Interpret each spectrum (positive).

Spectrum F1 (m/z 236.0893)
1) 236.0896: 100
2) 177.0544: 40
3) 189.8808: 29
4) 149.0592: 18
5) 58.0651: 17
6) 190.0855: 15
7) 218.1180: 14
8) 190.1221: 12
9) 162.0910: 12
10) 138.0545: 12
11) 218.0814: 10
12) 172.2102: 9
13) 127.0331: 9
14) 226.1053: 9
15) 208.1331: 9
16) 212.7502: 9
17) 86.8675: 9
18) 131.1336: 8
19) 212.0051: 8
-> The ion is C10H15NNaO4+. Another ion of the same compound would help confirm this. RT = 1.9 min

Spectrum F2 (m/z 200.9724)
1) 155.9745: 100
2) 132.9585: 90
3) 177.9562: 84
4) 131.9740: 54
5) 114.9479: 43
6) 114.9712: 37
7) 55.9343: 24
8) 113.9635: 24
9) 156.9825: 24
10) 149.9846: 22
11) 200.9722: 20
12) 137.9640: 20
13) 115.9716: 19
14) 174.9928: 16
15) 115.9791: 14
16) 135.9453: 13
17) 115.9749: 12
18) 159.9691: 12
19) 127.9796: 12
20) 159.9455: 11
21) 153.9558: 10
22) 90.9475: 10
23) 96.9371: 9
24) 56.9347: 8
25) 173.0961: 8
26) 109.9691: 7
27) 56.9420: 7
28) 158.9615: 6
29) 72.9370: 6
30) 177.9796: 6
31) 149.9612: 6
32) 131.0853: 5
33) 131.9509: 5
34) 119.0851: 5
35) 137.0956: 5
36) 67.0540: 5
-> Reads as inorganic or metal-containing ion. RT = 1.9 min

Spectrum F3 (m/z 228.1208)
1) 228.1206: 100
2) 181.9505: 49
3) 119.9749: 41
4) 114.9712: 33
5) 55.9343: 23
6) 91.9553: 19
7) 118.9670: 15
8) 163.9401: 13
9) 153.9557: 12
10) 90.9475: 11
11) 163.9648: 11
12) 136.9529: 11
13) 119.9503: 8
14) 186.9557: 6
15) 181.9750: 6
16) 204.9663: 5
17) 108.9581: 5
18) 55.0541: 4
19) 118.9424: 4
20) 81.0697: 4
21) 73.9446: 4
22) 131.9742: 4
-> The ion is C9H19NNaO4+. Another ion of the same compound would help confirm this. Much of the strong signal is not assigned to this ion. RT = 2.0 min

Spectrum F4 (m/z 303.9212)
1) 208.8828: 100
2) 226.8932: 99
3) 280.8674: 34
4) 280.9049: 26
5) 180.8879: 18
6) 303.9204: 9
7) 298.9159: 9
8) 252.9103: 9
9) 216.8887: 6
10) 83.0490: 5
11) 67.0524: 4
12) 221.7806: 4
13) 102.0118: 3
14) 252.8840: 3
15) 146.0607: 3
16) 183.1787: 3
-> Reads as inorganic or metal-containing ion. RT = 2.2 min

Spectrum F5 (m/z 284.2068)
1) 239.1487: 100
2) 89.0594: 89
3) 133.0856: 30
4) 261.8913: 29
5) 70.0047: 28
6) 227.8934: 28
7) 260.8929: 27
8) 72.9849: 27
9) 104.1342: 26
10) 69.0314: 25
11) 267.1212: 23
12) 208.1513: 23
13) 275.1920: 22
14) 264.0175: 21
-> Tentative composition C12H30NO6+. This spectrum alone may not be enough to confirm it. RT = 2.3 min

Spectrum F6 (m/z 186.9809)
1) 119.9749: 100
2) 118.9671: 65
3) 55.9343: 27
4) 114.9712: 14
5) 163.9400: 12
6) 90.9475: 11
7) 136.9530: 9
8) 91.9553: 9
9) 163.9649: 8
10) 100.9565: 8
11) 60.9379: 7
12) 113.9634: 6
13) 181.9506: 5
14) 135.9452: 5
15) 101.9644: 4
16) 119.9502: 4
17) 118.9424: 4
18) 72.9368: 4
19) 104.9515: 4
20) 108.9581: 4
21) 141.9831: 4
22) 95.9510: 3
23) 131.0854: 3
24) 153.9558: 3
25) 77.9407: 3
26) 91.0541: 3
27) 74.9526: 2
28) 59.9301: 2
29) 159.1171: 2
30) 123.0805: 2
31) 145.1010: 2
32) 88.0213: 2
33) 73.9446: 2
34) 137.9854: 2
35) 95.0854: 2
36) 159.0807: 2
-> Reads as inorganic or metal-containing ion. RT = 2.4 min

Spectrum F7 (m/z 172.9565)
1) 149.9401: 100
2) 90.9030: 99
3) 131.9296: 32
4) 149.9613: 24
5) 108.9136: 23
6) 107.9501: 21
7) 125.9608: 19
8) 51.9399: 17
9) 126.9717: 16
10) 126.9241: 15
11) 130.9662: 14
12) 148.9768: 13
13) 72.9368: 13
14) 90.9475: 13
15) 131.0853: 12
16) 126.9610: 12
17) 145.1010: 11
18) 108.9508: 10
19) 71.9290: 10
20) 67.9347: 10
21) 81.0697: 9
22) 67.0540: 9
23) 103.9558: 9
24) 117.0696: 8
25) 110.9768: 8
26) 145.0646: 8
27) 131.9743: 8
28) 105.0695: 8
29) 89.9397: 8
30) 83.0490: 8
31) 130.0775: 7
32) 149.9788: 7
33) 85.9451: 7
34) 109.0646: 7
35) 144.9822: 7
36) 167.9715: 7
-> Reads as inorganic or metal-containing ion. RT = 2.5 min

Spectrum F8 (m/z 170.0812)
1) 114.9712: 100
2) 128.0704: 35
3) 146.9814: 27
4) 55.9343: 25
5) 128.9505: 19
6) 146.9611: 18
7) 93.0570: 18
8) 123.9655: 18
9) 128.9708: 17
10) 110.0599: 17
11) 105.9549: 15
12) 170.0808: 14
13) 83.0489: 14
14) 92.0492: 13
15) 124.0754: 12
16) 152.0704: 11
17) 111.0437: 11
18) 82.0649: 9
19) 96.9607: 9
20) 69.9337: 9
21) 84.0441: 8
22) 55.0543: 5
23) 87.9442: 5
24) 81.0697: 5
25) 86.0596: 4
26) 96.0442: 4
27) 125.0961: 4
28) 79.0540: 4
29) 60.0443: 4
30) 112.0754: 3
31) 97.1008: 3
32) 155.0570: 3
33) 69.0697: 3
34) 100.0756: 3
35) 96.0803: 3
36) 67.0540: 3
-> Tentative composition C8H12NO3+. Much of the strong signal is not assigned to this ion. RT = 2.6 min

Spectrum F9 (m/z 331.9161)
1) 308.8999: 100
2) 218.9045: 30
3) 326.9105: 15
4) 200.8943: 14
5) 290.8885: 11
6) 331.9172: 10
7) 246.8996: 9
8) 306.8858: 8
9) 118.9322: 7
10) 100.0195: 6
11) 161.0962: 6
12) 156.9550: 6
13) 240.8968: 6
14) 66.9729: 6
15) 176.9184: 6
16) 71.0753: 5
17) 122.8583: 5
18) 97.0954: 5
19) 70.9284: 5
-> Reads as inorganic or metal-containing ion. RT = 2.6 min

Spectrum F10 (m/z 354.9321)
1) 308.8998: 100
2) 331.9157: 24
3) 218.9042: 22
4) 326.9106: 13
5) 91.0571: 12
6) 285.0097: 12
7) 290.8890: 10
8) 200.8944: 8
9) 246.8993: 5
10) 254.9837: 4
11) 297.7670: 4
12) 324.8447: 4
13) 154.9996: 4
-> Reads as inorganic or metal-containing ion. RT = 2.7 min

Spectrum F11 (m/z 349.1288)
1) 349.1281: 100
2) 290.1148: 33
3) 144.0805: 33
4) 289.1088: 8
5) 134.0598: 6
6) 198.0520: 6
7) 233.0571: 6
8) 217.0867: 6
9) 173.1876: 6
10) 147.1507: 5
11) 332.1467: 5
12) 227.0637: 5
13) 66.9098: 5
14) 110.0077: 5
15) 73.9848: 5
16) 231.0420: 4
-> Precursor loses C5H8O4 to 217.0867. Low-mass fragments fit 144.0805 C10H10N+. Ranked ion formulas (unconfirmed): C15H23N2NaO4P+, score 0.22. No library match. RT = 2.9 min

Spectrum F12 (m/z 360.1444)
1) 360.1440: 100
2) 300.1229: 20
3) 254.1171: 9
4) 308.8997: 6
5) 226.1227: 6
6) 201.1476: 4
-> Tentative composition C19H22NO6+. RT = 3.0 min.
Annotated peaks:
  m/z 360.1440 C19H22NO6+ precursor
  m/z 300.1229 C17H18NO4+ (C2H4O2 lost)
  m/z 254.1171 C16H16NO2+ (C3H6O4 lost)
  m/z 226.1227 C15H16NO+ (C4H6O5 lost)

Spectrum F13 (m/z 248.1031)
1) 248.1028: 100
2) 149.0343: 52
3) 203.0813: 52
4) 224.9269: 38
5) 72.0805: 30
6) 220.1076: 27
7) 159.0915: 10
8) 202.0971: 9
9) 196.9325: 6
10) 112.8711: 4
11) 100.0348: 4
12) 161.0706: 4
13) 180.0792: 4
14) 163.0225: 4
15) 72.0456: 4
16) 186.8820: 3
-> Ion C12H14N3O3+, likely [M+H]+ of C12H13N3O3; structure open. RT = 3.0 min.
Annotated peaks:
  m/z 248.1028 C12H14N3O3+ precursor
  m/z 220.1076 C11H14N3O2+ (CO lost)
  m/z 203.0813 C11H11N2O2+ (CH3NO lost)
  m/z 202.0971 C11H12N3O+ (CH2O2 lost)
  m/z 161.0706 C9H9N2O+ (C3H5NO2 lost)
  m/z 159.0915 C10H11N2+ (C2H3NO3 lost)
  m/z 149.0343 C7H5N2O2+ (C5H9NO lost)
  m/z 72.0805 C4H10N+ (C8H4N2O3 lost)

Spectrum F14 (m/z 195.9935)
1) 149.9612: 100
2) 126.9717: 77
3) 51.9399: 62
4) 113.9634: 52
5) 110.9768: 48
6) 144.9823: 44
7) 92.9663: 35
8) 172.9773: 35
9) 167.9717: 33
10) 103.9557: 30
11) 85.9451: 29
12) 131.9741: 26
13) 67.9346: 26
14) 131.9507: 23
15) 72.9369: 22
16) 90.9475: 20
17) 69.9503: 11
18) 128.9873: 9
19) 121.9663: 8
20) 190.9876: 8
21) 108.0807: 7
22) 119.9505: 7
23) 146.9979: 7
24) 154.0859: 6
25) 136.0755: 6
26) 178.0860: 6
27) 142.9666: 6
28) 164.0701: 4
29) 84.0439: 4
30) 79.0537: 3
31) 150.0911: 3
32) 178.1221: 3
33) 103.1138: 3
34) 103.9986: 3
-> Reads as inorganic or metal-containing ion. RT = 3.0 min

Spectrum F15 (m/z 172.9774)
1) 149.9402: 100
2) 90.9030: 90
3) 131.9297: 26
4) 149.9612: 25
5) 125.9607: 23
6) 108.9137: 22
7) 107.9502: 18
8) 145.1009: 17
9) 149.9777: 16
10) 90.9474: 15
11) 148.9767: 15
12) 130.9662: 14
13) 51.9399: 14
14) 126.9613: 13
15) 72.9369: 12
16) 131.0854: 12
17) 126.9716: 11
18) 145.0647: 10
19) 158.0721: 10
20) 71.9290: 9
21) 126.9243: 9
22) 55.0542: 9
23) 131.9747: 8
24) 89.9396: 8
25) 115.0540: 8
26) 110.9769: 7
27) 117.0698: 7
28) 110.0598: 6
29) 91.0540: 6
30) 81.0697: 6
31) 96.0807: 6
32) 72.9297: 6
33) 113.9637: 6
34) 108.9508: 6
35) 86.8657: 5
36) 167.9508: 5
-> Reads as inorganic or metal-containing ion. RT = 3.0 min

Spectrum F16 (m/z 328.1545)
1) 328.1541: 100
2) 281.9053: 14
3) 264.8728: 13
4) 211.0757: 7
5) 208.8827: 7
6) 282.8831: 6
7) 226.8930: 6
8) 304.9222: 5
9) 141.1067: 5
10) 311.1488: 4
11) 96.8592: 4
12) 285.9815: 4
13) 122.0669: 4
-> The ion is C19H22NO4+. A better scan would help confirm this. RT = 3.1 min

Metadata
Instrument: Orbitrap Fusion Lumos
Method: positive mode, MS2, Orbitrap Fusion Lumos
Run type: blank
Project: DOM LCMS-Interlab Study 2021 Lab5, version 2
